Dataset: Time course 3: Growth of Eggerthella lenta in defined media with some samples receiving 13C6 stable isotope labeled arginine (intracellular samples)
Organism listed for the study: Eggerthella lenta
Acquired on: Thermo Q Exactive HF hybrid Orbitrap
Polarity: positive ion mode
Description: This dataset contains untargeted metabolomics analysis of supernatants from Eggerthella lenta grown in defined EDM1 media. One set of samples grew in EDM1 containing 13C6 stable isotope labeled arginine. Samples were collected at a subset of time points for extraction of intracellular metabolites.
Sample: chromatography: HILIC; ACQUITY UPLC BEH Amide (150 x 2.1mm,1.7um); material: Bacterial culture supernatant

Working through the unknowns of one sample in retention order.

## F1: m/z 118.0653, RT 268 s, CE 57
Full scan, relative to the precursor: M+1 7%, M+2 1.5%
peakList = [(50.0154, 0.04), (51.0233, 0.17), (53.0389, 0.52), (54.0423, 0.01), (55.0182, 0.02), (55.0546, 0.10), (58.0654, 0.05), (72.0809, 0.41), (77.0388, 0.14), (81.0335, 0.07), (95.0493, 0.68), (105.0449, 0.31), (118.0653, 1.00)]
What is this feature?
Composition C8H8N+; not identified further.

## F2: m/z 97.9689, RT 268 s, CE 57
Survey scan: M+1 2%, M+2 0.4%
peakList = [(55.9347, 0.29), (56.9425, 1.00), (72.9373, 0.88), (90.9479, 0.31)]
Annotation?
Reads as inorganic or metal-containing ion. Estimated probability 0.80.

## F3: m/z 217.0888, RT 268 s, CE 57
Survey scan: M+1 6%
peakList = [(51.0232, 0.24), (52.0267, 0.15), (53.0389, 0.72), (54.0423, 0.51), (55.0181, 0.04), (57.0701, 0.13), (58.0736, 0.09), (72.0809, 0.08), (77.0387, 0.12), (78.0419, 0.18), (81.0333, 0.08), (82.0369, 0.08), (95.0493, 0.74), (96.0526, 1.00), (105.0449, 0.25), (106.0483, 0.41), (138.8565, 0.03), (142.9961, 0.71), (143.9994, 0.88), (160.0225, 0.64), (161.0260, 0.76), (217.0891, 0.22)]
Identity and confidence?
Probably not a sample metabolite as such: magnesium adduct ion, MgC4H16N3O4Na+. Estimated probability 0.55.

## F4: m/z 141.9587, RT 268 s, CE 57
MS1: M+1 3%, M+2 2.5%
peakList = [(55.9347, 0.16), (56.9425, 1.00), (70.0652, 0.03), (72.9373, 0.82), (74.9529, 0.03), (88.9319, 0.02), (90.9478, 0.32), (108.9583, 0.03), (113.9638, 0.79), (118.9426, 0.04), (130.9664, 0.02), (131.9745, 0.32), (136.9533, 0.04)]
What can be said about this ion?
Reads as inorganic or metal-containing ion. Estimated probability 0.80.

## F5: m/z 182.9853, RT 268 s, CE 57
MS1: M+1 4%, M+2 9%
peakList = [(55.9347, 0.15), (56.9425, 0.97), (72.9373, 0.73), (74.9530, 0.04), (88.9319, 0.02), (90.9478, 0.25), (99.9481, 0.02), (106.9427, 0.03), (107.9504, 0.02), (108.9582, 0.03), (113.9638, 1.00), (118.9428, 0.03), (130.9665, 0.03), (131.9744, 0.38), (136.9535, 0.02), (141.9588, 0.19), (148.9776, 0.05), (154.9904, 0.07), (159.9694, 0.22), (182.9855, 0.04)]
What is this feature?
Reads as inorganic or metal-containing ion. Estimated probability 0.80.

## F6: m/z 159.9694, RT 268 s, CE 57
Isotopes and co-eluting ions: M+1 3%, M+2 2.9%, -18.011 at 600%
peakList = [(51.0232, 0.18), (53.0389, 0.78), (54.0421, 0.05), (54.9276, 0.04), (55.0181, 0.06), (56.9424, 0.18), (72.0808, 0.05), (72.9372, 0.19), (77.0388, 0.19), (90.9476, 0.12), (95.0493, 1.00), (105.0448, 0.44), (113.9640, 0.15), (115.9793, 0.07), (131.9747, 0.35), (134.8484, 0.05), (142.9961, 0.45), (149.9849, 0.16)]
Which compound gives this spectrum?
Mass differences fit CO to 131.9747, CH2O2 to 113.9640.

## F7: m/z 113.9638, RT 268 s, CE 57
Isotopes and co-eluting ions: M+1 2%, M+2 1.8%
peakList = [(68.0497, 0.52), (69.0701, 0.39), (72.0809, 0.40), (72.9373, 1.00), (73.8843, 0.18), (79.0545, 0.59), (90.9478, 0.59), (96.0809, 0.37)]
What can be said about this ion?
Probably not a sample metabolite as such: iron adduct ion, FeC2H4NO+. Estimated probability 0.97.

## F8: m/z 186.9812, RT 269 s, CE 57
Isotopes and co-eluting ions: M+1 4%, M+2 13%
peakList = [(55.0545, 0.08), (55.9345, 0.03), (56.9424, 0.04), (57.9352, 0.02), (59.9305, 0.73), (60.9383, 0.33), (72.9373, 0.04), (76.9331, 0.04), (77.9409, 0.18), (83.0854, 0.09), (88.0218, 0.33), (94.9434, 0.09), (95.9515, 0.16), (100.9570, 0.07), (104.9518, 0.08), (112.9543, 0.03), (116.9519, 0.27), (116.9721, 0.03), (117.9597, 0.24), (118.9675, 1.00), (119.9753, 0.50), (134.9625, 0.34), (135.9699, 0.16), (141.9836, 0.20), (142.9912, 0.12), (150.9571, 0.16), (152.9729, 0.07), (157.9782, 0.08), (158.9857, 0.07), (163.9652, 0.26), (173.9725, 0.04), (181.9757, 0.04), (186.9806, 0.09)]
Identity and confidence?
Reads as inorganic or metal-containing ion. Estimated probability 0.80.

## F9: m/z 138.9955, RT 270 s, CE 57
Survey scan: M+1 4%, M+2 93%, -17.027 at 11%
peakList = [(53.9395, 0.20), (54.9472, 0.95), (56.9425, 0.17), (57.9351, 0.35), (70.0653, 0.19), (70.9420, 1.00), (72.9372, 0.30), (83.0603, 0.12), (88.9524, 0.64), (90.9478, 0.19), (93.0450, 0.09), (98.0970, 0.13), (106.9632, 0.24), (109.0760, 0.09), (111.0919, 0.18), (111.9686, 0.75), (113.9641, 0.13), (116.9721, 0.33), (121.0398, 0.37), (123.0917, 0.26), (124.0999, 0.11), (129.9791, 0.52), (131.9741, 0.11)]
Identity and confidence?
Reads as inorganic or metal-containing ion. Estimated probability 0.80.

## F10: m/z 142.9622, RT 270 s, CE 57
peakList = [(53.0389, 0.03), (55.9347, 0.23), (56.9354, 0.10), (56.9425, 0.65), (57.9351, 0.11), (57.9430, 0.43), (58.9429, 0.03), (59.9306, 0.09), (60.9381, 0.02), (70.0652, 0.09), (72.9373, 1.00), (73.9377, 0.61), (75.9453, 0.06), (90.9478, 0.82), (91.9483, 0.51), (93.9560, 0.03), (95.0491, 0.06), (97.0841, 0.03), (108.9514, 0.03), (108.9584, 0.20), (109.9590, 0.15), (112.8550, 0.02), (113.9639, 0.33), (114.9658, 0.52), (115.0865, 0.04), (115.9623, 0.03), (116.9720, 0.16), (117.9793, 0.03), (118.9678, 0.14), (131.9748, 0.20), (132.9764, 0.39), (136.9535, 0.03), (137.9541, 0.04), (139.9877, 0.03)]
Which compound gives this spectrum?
Reads as inorganic or metal-containing ion. Estimated probability 0.80. The spectrum may be mixed.

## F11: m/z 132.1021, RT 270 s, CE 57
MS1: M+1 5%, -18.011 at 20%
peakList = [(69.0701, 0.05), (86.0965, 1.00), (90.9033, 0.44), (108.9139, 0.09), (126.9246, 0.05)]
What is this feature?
[M+H]+ of C6H13NO2; a weak lead is Leucine, CC(C)CC(N)C(=O)O or something close to it. Class: Carboxylic acids and derivatives. Estimated probability 0.56.
Possible structures for C6H13NO2 [M+H]+ (probability): Leucine, CC(C)CC(N)C(=O)O, p=0.56 | Isoleucine, CCC(C)C(N)C(=O)O, p=0.10 | none of these, p=0.34
Annotated peaks: 86.0965 C5H12N+ loss of CH2O2 | 69.0701 C5H9+ loss of CH5NO2

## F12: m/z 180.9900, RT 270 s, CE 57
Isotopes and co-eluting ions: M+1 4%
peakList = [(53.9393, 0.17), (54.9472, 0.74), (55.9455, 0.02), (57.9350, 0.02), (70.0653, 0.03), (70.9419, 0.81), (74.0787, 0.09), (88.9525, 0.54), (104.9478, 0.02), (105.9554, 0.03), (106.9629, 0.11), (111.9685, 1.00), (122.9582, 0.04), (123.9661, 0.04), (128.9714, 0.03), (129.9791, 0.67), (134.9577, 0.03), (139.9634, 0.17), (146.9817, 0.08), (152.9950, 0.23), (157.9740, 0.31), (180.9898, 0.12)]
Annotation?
Reads as inorganic or metal-containing ion. Estimated probability 0.80.

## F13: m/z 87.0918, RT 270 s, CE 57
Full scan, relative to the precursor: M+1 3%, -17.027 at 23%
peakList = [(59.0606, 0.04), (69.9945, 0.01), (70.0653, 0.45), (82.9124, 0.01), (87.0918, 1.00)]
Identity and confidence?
C4H11N2+; most likely C4H10N2 as [M+H]+. No structure assigned. Estimated probability 0.84.
Annotated peaks: 87.0918 precursor | 70.0653 C4H8N+ loss of NH3 | 59.0606 C2H7N2+ loss of C2H4

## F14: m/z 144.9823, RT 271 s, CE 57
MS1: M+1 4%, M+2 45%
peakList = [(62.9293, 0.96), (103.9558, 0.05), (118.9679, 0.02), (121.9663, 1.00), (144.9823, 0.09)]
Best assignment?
Reads as inorganic or metal-containing ion. Estimated probability 0.80.

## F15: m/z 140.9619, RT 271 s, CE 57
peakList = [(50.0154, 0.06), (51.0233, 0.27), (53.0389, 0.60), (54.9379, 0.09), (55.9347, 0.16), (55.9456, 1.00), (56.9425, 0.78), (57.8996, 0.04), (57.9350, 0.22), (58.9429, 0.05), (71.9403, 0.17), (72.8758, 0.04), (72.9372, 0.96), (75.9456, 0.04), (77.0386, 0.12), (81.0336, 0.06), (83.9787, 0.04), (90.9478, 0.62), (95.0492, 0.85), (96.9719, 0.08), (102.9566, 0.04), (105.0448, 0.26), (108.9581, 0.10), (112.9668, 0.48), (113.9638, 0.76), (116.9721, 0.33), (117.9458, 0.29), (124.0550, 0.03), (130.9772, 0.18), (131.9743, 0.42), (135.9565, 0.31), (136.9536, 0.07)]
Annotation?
Reads as inorganic or metal-containing ion. Estimated probability 0.80. The spectrum may be mixed.
